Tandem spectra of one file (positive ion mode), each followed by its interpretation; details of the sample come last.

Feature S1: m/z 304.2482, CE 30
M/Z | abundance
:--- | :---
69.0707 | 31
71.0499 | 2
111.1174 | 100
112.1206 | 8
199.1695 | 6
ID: Likely 2,2,4-Trimethyl-1,3-pentadienol diisobutyrate, CC(C)C(=O)OCC(C)(C)C(OC(=O)C(C)C)C(C)C (C16H30O4, [M+NH4]+). Class: Carboxylic acids and derivatives. Confidence 0.87. Elutes at 2183 s.
Ranked candidates for C16H30O4 [M+NH4]+: 2,2,4-Trimethyl-1,3-pentadienol diisobutyrate, CC(C)C(=O)OCC(C)(C)C(OC(=O)C(C)C)C(C)C (0.87); (3-butanoyloxy-2,2,4-trimethylpentyl) butanoate, CCCC(=O)OCC(C)(C)C(OC(=O)CCC)C(C)C (0.04); not listed (0.09)
Assigned peaks: 69.0707: C5H9+; 111.1174: C8H15+; 199.1695: C12H23O2+

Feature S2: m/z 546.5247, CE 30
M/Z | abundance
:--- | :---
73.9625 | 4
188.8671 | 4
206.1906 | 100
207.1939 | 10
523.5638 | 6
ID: Tentatively the lipid Cer 36:2;O2 (C36H69NO3, [M+H-H2O]+). Confidence 0.53. Elutes at 2185 s.
Assigned peaks: 206.1906: C14H24N+

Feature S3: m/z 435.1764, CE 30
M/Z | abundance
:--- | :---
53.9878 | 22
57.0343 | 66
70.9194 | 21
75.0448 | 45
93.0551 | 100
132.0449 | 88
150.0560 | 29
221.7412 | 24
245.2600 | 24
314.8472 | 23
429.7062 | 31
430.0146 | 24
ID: Best ion formula, uncertain: C21H27N2O8+. Confidence 0.63. Elutes at 2185 s.
Ranked candidates for C21H26N2O8 [M+H]+: O=C(Nc1ccc(Cc2ccc(NC(=O)OCC(O)CO)cc2)cc1)OCC(O)CO (in silico) (0.18); not listed (0.82)
Assigned peaks: 57.0343: C3H5O+; 75.0448: C3H7O2+; 93.0551: C3H9O3+; 132.0449: C8H6NO+; 150.0560: C8H8NO2+

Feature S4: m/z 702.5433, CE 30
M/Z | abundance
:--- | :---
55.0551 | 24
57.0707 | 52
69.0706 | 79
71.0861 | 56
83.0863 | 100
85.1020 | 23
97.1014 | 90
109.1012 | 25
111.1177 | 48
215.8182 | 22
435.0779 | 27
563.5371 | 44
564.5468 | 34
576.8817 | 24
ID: Best ion formula, uncertain: C39H77NO7P+. Confidence 0.75. Elutes at 2190 s.
Assigned peaks: 55.0551: C4H7+; 57.0707: C4H9+; 69.0706: C5H9+; 71.0861: C5H11+; 83.0863: C6H11+; 85.1020: C6H13+; 97.1014: C7H13+; 109.1012: C8H13+; 111.1177: C8H15+

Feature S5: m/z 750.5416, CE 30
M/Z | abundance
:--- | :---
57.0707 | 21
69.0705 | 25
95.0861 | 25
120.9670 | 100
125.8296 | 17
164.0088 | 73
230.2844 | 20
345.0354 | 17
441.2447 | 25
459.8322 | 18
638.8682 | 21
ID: Best ion formula, uncertain: C41H78NNaO7P+. Some main peaks are unassigned, so the spectrum may be mixed. Elutes at 2192 s.

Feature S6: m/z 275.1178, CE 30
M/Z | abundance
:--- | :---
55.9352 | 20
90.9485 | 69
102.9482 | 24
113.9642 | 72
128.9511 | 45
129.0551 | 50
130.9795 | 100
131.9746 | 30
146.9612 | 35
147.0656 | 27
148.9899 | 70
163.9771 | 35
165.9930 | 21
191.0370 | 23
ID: Probably not a sample metabolite as such: iron adduct ion, FeC11H25NO3+. Confidence 0.91. Elutes at 2196 s.

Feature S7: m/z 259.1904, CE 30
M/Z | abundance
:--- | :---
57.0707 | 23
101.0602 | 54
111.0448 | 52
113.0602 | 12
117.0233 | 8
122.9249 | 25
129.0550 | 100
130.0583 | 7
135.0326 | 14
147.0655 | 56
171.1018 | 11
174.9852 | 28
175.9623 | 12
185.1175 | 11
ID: Tentatively dibutyladipate, CCCCOC(=O)CCCCC(=O)OCCCC (C14H26O4, [M+H]+). Class: Fatty Acyls. Confidence 0.54. Elutes at 2196 s.
Ranked candidates for C14H26O4 [M+H]+: dibutyladipate, CCCCOC(=O)CCCCC(=O)OCCCC (0.54); Diisobutyl adipate, CC(C)COC(=O)CCCCC(=O)OCC(C)C (0.19); not listed (0.27)
Assigned peaks: 57.0707: C4H9+; 101.0602: C5H9O2+; 111.0448: C6H7O2+; 113.0602: C6H9O2+; 129.0550: C6H9O3+; 147.0655: C6H11O4+; 171.1018: C9H15O3+; 185.1175: C10H17O3+

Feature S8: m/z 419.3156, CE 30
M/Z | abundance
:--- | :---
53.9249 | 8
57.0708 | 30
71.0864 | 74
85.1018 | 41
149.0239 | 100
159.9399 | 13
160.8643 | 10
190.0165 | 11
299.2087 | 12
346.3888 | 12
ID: Likely formula C26H42O4 ([M+H]+, ion C26H43O4+). Class: Benzene and substituted derivatives. Confidence 0.96. Elutes at 2196 s.
Ranked candidates for C26H42O4 [M+H]+: Diisononyl phthalate, CC(C)CCCCCCOC(=O)c1ccccc1C(=O)OCCCCCCC(C)C (0.30); Bis(3,5,5-trimethylhexyl) phthalate, CC(CCOC(=O)c1ccccc1C(=O)OCCC(C)CC(C)(C)C)CC(C)(C)C (0.05); bis(2,4-dimethylheptyl) benzene-1,2-dicarboxylate, CCCC(C)CC(C)COC(=O)c1ccccc1C(=O)OCC(C)CC(C)CCC (0.03); not listed (0.62)
Assigned peaks: 57.0708: C4H9+; 71.0864: C5H11+; 85.1018: C6H13+; 149.0239: C8H5O3+

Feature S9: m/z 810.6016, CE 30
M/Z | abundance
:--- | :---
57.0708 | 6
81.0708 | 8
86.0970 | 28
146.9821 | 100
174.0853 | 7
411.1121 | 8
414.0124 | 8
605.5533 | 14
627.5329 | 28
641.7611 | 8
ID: Best ion formula, uncertain: C46H85NO8P+. Some main peaks are unassigned, so the spectrum may be mixed. Elutes at 2200 s.

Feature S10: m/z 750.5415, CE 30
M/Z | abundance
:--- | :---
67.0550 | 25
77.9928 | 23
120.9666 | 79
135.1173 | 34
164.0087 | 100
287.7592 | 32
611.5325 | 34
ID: Likely formula C41H78NO7P ([M+Na]+, ion C41H78NNaO7P+). Class: Glycerophospholipids. Confidence 0.81. Elutes at 2217 s.
Assigned peaks: 67.0550: C5H7+; 135.1173: C10H15+; 164.0087: C2H8NNaO4P+

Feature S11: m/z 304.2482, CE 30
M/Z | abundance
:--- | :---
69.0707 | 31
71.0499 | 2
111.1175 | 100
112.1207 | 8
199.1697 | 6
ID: Likely 2,2,4-Trimethyl-1,3-pentadienol diisobutyrate, CC(C)C(=O)OCC(C)(C)C(OC(=O)C(C)C)C(C)C (C16H30O4, [M+NH4]+). Confidence 0.87. Elutes at 2219 s.
Ranked candidates for C16H30O4 [M+NH4]+: 2,2,4-Trimethyl-1,3-pentadienol diisobutyrate, CC(C)C(=O)OCC(C)(C)C(OC(=O)C(C)C)C(C)C (0.87); (3-butanoyloxy-2,2,4-trimethylpentyl) butanoate, CCCC(=O)OCC(C)(C)C(OC(=O)CCC)C(C)C (0.04); not listed (0.09)
Assigned peaks: 69.0707: C5H9+; 111.1175: C8H15+; 199.1697: C12H23O2+

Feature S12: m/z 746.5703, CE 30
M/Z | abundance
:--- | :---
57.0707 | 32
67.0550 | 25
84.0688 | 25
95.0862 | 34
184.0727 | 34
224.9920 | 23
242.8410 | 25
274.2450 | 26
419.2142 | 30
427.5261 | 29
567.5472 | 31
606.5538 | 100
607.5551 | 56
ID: Best ion formula, uncertain: C41H81NO8P+. A better scan would help confirm this. Elutes at 2219 s.

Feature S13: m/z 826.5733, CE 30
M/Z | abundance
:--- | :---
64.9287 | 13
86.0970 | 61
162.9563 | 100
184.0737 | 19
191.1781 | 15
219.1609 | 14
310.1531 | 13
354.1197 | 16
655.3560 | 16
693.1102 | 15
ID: Likely the lipid PC 36:1 (C44H86NO8P, [M+K]+). This ion alone may not settle the call. Confidence 0.77. Elutes at 2221 s.
Assigned peaks: 86.0970: C5H12N+; 162.9563: C2H5KO4P+

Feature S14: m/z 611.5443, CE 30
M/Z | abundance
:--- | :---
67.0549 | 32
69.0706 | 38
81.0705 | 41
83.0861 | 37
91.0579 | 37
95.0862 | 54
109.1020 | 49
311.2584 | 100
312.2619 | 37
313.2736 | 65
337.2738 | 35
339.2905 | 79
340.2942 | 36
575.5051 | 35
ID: Best ion formula, uncertain: C37H72NO5+. Elutes at 2223 s.

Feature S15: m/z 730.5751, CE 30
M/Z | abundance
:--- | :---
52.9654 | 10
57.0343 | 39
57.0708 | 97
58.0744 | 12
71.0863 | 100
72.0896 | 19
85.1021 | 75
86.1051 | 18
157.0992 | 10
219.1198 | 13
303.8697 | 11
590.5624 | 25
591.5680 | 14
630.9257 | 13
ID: Best ion formula, uncertain: C41H81NO7P+. Confidence 0.56. Elutes at 2225 s.
Assigned peaks: 57.0343: C3H5O+; 57.0708: C4H9+; 71.0863: C5H11+; 85.1021: C6H13+

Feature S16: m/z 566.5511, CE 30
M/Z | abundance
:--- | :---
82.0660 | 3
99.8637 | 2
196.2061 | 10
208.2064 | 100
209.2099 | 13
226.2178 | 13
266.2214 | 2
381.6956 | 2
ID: Tentatively the lipid Cer 36:1;O2 (C36H71NO3, [M+H]+). Confidence 0.62. Elutes at 2233 s.
Assigned peaks: 196.2061: C13H26N+; 208.2064: C14H26N+; 226.2178: C14H28NO+

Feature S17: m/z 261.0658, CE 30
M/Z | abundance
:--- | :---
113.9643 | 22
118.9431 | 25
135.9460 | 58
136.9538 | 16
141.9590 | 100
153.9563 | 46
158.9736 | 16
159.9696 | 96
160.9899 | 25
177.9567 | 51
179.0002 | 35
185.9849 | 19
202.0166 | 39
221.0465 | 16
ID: Probably not a sample metabolite as such: iron adduct ion, FeC9H19NO4+. Confidence 0.83. Elutes at 2235 s.

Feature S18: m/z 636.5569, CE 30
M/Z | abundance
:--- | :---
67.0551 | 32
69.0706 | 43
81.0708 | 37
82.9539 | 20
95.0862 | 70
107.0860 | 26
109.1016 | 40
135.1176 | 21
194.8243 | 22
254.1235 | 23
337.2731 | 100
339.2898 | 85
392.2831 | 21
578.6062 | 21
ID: Composition C39H74NO5+; not identified further. Class: Glycerolipids. Confidence 1.00. Elutes at 2244 s.
Assigned peaks: 67.0551: C5H7+; 69.0706: C5H9+; 81.0708: C6H9+; 95.0862: C7H11+; 107.0860: C8H11+; 109.1016: C8H13+; 135.1176: C10H15+; 339.2898: C21H39O3+

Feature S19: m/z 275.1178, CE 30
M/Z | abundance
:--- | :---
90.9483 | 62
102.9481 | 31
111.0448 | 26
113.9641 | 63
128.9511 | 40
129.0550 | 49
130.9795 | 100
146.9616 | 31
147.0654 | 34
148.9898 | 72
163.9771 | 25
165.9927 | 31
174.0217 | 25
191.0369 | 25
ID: Probably not a sample metabolite as such: iron adduct ion, FeC11H25NO3+. Confidence 0.91. Elutes at 2247 s.

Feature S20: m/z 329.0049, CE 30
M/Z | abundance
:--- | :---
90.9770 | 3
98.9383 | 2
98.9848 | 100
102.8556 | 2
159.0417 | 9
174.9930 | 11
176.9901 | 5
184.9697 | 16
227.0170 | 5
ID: Tentative formulas, best first: C7H11ClN4O7P+ 0.10. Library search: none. Elutes at 2248 s.

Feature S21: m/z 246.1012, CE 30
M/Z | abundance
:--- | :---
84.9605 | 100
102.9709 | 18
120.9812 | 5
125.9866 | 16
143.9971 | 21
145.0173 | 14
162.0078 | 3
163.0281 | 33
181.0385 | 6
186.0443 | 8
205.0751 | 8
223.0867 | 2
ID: Probably not a sample metabolite as such: calcium adduct ion, CaC9H20NO4+. Confidence 0.85. Elutes at 2250 s.

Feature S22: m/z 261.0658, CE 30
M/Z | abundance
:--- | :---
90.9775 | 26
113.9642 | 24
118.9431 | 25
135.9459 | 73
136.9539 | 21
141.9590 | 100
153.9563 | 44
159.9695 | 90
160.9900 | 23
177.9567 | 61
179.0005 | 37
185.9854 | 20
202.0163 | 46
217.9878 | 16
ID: Probably not a sample metabolite as such: iron adduct ion, FeC9H19NO4+. Confidence 0.83. Elutes at 2252 s.

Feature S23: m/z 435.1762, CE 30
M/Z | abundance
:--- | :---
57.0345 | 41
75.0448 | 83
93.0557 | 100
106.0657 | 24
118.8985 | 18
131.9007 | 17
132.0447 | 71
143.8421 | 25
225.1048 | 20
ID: Best ion formula, uncertain: C21H27N2O8+. This ion alone may not settle the call. Confidence 0.82. Elutes at 2254 s.
Assigned peaks: 57.0345: C3H5O+; 75.0448: C3H7O2+; 93.0557: C3H9O3+; 106.0657: C7H8N+; 132.0447: C8H6NO+

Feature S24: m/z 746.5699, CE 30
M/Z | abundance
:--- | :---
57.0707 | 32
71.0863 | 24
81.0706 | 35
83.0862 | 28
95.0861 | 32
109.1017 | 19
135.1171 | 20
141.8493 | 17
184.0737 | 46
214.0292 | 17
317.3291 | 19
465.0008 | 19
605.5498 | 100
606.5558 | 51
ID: Composition C41H81NO8P+; not identified further. Class: Glycerophospholipids. Confidence 1.00. Elutes at 2256 s.
Assigned peaks: 57.0707: C4H9+; 71.0863: C5H11+; 81.0706: C6H9+; 83.0862: C6H11+; 95.0861: C7H11+; 109.1017: C8H13+; 135.1171: C10H15+; 184.0737: C5H15NO4P+

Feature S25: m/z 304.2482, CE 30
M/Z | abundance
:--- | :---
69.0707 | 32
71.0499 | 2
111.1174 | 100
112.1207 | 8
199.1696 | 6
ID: Likely 2,2,4-Trimethyl-1,3-pentadienol diisobutyrate, CC(C)C(=O)OCC(C)(C)C(OC(=O)C(C)C)C(C)C (C16H30O4, [M+NH4]+). Class: Carboxylic acids and derivatives. Confidence 0.87. Elutes at 2256 s.
Ranked candidates for C16H30O4 [M+NH4]+: 2,2,4-Trimethyl-1,3-pentadienol diisobutyrate, CC(C)C(=O)OCC(C)(C)C(OC(=O)C(C)C)C(C)C (0.87); (3-butanoyloxy-2,2,4-trimethylpentyl) butanoate, CCCC(=O)OCC(C)(C)C(OC(=O)CCC)C(C)C (0.04); not listed (0.09)
Assigned peaks: 69.0707: C5H9+; 111.1174: C8H15+; 199.1696: C12H23O2+

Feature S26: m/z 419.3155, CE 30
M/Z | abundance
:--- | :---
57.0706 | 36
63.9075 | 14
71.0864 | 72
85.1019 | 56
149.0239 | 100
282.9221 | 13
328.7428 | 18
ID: Likely formula C26H42O4 ([M+H]+, ion C26H43O4+). Class: Benzene and substituted derivatives. Confidence 0.97. Elutes at 2258 s.
Ranked candidates for C26H42O4 [M+H]+: Diisononyl phthalate, CC(C)CCCCCCOC(=O)c1ccccc1C(=O)OCCCCCCC(C)C (0.30); Bis(3,5,5-trimethylhexyl) phthalate, CC(CCOC(=O)c1ccccc1C(=O)OCCC(C)CC(C)(C)C)CC(C)(C)C (0.05); bis(2,4-dimethylheptyl) benzene-1,2-dicarboxylate, CCCC(C)CC(C)COC(=O)c1ccccc1C(=O)OCC(C)CC(C)CCC (0.03); not listed (0.62)
Assigned peaks: 57.0706: C4H9+; 71.0864: C5H11+; 85.1019: C6H13+; 149.0239: C8H5O3+

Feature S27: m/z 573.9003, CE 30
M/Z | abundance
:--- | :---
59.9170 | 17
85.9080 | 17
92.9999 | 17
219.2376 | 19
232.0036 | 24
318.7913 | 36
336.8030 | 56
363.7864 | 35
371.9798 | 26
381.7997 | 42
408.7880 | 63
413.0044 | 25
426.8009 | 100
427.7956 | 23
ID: Likely inorganic or metal-containing ion. Confidence 0.80. Elutes at 2265 s.

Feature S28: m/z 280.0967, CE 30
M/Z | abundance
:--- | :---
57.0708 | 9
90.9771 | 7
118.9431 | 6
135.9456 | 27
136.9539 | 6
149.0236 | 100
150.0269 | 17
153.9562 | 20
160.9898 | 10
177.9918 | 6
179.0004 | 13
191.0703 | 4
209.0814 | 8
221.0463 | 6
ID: Tentative formulas, best first: C17H14NO3+ 0.38. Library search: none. Elutes at 2266 s.

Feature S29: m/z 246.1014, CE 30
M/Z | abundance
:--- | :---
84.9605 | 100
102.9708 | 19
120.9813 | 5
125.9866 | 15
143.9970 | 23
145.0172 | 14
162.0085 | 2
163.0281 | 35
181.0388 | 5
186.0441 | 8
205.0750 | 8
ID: Probably not a sample metabolite as such: calcium adduct ion, CaC9H20NO4+. Confidence 0.85. Elutes at 2267 s.

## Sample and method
Source given for the study: Reticulitermes speratus
Acquired on: Q Exactive
Sample: tissue: Soldier midgut content; isolate: SMC_MT552; organism: Reticulitermes speratus
